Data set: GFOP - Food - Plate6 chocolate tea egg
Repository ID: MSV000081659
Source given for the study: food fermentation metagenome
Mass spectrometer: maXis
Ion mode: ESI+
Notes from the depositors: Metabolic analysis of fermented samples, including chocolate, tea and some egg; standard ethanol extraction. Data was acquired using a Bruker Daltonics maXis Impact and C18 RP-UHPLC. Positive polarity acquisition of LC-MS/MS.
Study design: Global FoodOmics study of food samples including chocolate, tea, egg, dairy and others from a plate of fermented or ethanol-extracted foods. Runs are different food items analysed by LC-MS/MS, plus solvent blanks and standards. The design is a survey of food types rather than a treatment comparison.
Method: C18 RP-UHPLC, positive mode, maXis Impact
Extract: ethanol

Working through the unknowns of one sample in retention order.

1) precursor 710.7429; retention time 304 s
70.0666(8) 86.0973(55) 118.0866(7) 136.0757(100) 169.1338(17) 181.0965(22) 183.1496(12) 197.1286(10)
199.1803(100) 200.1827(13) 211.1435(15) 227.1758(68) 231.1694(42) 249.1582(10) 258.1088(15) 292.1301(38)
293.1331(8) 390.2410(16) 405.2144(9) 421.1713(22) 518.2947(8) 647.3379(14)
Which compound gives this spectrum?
By mass alone: 169.1338 C9H17N2O+, 136.0757 C8H10NO+, 118.0866 C5H12NO2+. Often a marker: 136.0757 (tyrosine immonium); isomers are possible. No formula scored well. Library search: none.

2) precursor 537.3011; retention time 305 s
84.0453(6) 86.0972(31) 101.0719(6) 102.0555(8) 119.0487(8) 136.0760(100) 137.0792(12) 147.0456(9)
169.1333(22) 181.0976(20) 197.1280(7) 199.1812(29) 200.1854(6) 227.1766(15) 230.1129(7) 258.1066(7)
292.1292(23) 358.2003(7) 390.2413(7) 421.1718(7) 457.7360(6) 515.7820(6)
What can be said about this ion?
By mass alone: 136.0760 C8H10NO+, 102.0555 C4H8NO2+, 86.0972 C5H12N+. Often a marker: 136.0760 (tyrosine immonium), 86.0972 (leucine or isoleucine immonium); isomers are possible. No formula scored well. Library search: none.

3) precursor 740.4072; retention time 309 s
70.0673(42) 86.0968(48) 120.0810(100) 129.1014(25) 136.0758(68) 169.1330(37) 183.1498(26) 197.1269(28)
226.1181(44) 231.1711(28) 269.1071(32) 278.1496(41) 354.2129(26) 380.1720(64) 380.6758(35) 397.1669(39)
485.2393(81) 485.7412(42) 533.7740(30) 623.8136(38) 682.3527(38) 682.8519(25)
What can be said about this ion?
By mass alone: 136.0758 C8H10NO+, 120.0810 C8H10N+, 86.0968 C5H12N+. Often a marker: 136.0758 (tyrosine immonium), 120.0810 (phenylalanine immonium), 86.0968 (leucine or isoleucine immonium); isomers are possible. No formula scored well. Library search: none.

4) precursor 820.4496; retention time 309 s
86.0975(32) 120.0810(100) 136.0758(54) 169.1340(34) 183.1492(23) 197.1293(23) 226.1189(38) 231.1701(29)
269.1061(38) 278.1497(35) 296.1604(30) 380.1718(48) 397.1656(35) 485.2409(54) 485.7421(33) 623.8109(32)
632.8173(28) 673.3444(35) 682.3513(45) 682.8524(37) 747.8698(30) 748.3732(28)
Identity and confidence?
By mass alone: 169.1340 C9H17N2O+, 136.0758 C8H10NO+, 120.0810 C8H10N+. Often a marker: 136.0758 (tyrosine immonium), 120.0810 (phenylalanine immonium); isomers are possible. No formula scored well. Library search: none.

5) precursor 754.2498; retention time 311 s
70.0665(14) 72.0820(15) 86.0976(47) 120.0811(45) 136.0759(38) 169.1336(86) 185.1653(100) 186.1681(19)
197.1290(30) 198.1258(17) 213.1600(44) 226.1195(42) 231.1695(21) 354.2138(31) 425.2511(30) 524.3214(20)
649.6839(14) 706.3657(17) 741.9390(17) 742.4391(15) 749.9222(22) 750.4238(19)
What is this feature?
By mass alone: 136.0759 C8H10NO+, 120.0811 C8H10N+. Often a marker: 136.0759 (tyrosine immonium), 120.0811 (phenylalanine immonium); isomers are possible. No formula scored well. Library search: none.

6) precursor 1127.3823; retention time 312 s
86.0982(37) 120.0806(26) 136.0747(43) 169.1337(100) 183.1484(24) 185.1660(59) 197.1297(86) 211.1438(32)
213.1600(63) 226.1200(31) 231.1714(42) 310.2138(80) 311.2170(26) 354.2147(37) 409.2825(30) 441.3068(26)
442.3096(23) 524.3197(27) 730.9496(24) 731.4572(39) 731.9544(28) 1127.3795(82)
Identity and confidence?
By mass alone: 169.1337 C9H17N2O+, 120.0806 C8H10N+. Often a marker: 120.0806 (phenylalanine immonium); isomers are possible. No formula scored well. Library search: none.

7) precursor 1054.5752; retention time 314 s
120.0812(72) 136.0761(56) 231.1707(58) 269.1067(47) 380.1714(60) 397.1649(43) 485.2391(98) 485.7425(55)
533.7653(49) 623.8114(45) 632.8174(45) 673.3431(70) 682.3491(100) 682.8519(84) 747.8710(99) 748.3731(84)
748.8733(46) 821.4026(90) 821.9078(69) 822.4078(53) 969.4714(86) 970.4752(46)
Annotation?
By mass alone: 136.0761 C8H10NO+, 120.0812 C8H10N+. Often a marker: 136.0761 (tyrosine immonium), 120.0812 (phenylalanine immonium); isomers are possible. No formula scored well. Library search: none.

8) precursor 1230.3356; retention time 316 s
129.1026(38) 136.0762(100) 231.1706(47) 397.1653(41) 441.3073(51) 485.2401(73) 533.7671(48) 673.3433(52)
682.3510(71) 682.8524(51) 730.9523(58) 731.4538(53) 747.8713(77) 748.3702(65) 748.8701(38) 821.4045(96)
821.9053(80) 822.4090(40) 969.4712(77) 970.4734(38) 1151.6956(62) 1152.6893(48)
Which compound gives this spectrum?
By mass alone: 136.0762 C8H10NO+, 129.1026 C6H13N2O+. Often a marker: 136.0762 (tyrosine immonium); isomers are possible. No formula scored well. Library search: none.

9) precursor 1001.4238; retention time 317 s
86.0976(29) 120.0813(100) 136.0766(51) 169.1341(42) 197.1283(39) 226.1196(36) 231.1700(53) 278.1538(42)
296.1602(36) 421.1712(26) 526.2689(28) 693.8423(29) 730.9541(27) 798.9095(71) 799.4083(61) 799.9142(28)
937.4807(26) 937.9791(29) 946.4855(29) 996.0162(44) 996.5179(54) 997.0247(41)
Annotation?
By mass alone: 169.1341 C9H17N2O+, 136.0766 C8H10NO+, 120.0813 C8H10N+. Often a marker: 136.0766 (tyrosine immonium), 120.0813 (phenylalanine immonium); isomers are possible. No formula scored well. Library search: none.

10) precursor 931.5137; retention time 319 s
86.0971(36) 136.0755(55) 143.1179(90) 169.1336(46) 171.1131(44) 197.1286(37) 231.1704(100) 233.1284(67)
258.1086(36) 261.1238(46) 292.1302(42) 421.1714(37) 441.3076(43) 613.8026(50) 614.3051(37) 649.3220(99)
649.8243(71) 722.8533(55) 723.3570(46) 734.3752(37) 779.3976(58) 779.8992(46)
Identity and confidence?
By mass alone: 171.1131 C8H15N2O2+, 143.1179 C7H15N2O+, 86.0971 C5H12N+. Often a marker: 86.0971 (leucine or isoleucine immonium); isomers are possible. No formula scored well. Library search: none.

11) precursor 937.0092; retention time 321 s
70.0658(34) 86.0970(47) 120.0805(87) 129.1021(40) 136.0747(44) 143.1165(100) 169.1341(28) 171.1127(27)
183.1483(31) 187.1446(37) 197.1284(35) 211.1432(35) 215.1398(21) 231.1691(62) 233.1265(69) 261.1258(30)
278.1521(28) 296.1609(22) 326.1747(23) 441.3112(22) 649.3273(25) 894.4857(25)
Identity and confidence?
By mass alone: 169.1341 C9H17N2O+, 120.0805 C8H10N+, 86.0970 C5H12N+, 70.0658 C4H8N+. Often a marker: 120.0805 (phenylalanine immonium), 86.0970 (leucine or isoleucine immonium), 70.0658 (proline immonium); isomers are possible. No formula scored well. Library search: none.

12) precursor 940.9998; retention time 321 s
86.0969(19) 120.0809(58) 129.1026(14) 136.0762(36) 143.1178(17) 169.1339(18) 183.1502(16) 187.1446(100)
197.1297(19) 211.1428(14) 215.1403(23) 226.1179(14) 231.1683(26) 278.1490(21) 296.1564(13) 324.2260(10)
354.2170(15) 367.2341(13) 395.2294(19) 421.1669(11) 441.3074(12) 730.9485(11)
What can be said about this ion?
By mass alone: 169.1339 C9H17N2O+, 136.0762 C8H10NO+, 129.1026 C6H13N2O+, 120.0809 C8H10N+, 86.0969 C5H12N+. Often a marker: 136.0762 (tyrosine immonium), 120.0809 (phenylalanine immonium), 86.0969 (leucine or isoleucine immonium); isomers are possible. No formula scored well. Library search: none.

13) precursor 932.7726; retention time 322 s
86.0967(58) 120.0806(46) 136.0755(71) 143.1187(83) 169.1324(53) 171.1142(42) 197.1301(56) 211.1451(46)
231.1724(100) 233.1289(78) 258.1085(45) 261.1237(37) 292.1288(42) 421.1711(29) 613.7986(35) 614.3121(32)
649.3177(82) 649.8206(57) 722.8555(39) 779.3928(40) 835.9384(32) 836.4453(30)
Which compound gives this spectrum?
By mass alone: 143.1187 C7H15N2O+, 120.0806 C8H10N+, 86.0967 C5H12N+. Often a marker: 120.0806 (phenylalanine immonium), 86.0967 (leucine or isoleucine immonium); isomers are possible. No formula scored well. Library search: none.

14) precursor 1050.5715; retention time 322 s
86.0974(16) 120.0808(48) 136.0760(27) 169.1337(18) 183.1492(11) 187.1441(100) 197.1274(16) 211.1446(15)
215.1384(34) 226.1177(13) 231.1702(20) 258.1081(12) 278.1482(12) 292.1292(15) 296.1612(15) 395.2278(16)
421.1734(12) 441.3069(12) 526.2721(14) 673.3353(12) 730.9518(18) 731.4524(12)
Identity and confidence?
By mass alone: 169.1337 C9H17N2O+, 136.0760 C8H10NO+, 120.0808 C8H10N+. Often a marker: 136.0760 (tyrosine immonium), 120.0808 (phenylalanine immonium); isomers are possible. No formula scored well. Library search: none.

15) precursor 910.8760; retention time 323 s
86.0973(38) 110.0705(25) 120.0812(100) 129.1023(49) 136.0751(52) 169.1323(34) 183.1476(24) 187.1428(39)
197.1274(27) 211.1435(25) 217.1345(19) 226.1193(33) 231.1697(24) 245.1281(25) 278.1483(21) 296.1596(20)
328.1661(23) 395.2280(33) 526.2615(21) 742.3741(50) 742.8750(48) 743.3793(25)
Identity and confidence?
By mass alone: 129.1023 C6H13N2O+, 120.0812 C8H10N+. Often a marker: 120.0812 (phenylalanine immonium); isomers are possible. No formula scored well. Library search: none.
